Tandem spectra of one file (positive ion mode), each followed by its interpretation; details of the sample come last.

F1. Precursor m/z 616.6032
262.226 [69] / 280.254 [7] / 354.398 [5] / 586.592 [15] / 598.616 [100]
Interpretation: Tentative composition C41H78NO2+. A better scan would help confirm this. Some main peaks are unassigned, so the spectrum may be mixed. RT 24.2 min.

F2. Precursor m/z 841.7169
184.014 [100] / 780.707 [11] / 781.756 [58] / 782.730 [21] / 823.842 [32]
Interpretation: Tentative composition C49H98N2O6P+. A better scan would help confirm this. RT 24.3 min.

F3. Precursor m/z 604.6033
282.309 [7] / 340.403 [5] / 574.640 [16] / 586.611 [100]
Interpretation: Tentative composition C40H78NO2+. A better scan would help confirm this. Some main peaks are unassigned, so the spectrum may be mixed. RT 24.5 min.

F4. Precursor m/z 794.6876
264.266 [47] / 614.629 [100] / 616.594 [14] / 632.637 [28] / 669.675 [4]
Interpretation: Ion formula C48H92NO7+; adduct and structure open. A better scan would help confirm this. RT 24.5 min.

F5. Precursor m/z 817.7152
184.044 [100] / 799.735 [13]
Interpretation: Tentatively the lipid SM 42:0;O2 (C47H97N2O6P, [M+H]+). A better scan would help confirm this. RT 24.5 min.

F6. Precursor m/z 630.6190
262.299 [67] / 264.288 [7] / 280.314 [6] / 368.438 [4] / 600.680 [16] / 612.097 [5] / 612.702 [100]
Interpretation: Ion formula C42H80NO2+; adduct and structure open. A better scan would help confirm this. Some main peaks are unassigned, so the spectrum may be mixed. RT 24.6 min.

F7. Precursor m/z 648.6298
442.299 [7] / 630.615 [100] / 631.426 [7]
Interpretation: Tentative composition C42H82NO3+. RT 24.6 min.

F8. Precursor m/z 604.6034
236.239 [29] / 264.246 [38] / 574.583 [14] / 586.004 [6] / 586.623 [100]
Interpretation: Ion formula C40H78NO2+; adduct and structure open. A better scan would help confirm this. Some main peaks are unassigned, so the spectrum may be mixed. RT 24.6 min.

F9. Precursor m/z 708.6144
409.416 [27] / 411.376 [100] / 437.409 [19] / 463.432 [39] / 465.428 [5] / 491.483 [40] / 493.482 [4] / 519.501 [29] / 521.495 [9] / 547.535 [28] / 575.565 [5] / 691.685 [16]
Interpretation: Ion formula C43H82NO6+; adduct and structure open. A better scan would help confirm this. RT 24.7 min.

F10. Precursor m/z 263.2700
104.992 [7] / 132.139 [100] (C7H18NO+)
Interpretation: Tentative composition C14H35N2O2+. RT 24.7 min.

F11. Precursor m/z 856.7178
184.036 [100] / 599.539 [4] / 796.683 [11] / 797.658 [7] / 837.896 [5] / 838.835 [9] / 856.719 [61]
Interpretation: Ion formula C50H99NO7P+; adduct and structure open. A better scan would help confirm this. RT 24.8 min.

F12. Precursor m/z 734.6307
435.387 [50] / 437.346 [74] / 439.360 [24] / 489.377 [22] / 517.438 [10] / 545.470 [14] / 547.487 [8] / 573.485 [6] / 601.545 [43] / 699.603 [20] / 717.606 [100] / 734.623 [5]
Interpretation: Ion formula C45H84NO6+; adduct and structure open. A better scan would help confirm this. RT 24.9 min.

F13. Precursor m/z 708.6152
407.327 [5] / 409.356 [34] / 411.334 [100] / 435.362 [60] / 437.342 [6] / 467.400 [6] / 521.452 [5] / 549.523 [6] (C36H69O3+) / 575.485 [30] / 603.559 [15] / 663.390 [4] / 690.686 [5] / 691.588 [16] (C43H79O6+ (NH3 lost))
Interpretation: Ion formula C43H82NO6+; adduct and structure open. Likely class: Glycerolipids. A better scan would help confirm this. RT 24.9 min.

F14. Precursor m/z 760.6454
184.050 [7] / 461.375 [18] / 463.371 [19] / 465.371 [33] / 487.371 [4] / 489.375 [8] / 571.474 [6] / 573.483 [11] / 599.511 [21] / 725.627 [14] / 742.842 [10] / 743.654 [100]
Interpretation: Ion formula C47H86NO6+; adduct and structure open. A better scan would help confirm this. Some main peaks are unassigned, so the spectrum may be mixed. RT 25.0 min.

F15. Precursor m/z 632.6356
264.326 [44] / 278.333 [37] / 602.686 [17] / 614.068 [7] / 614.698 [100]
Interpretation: Tentative composition C42H82NO2+. A better scan would help confirm this. Some main peaks are unassigned, so the spectrum may be mixed. RT 25.2 min.

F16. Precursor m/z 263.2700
104.992 [4] / 132.139 [100] (C7H18NO+)
Interpretation: Tentative composition C14H35N2O2+. RT 25.2 min.

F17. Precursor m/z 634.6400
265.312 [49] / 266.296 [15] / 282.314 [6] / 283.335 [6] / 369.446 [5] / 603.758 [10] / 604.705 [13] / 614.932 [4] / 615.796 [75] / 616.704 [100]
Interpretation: Likely inorganic or metal-containing ion. RT 25.3 min.

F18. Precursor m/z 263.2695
132.139 [100] (C7H18NO+)
Interpretation: Tentative composition C14H35N2O2+. RT 25.4 min.

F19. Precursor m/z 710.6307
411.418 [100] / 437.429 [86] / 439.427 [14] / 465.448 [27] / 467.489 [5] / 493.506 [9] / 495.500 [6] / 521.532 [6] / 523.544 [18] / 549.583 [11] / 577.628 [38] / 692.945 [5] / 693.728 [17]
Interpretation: Ion formula C43H84NO6+; adduct and structure open. A better scan would help confirm this. RT 25.4 min.

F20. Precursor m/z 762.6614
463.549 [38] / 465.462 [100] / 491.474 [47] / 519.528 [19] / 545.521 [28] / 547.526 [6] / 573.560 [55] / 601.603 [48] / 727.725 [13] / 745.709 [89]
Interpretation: Ion formula C47H88NO6+; adduct and structure open. A better scan would help confirm this. RT 25.4 min.

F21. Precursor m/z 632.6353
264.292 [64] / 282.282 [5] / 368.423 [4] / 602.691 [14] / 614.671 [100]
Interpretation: Tentative composition C42H82NO2+. A better scan would help confirm this. Some main peaks are unassigned, so the spectrum may be mixed. RT 25.5 min.

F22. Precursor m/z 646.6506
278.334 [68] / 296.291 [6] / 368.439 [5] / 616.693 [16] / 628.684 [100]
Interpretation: Ion formula C43H84NO2+; adduct and structure open. A better scan would help confirm this. Some main peaks are unassigned, so the spectrum may be mixed. RT 25.5 min.

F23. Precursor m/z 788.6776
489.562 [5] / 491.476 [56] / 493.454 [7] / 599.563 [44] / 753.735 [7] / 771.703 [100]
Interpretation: Tentative composition C49H90NO6+. Some main peaks are unassigned, so the spectrum may be mixed. RT 25.5 min.

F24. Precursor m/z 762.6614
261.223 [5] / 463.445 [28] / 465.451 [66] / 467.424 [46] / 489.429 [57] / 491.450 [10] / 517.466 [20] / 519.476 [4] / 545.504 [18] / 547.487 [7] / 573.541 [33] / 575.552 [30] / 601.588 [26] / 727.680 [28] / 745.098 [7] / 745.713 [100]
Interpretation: Ion formula C47H88NO6+; adduct and structure open. A better scan would help confirm this. RT 25.6 min.

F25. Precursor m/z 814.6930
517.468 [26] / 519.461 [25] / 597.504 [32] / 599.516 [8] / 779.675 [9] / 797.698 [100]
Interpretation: Tentative composition C51H92NO6+. A better scan would help confirm this. Some main peaks are unassigned, so the spectrum may be mixed. RT 25.7 min.

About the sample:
Source: Homo sapiens
Mass spectrometer: LTQ Velos ETD
Run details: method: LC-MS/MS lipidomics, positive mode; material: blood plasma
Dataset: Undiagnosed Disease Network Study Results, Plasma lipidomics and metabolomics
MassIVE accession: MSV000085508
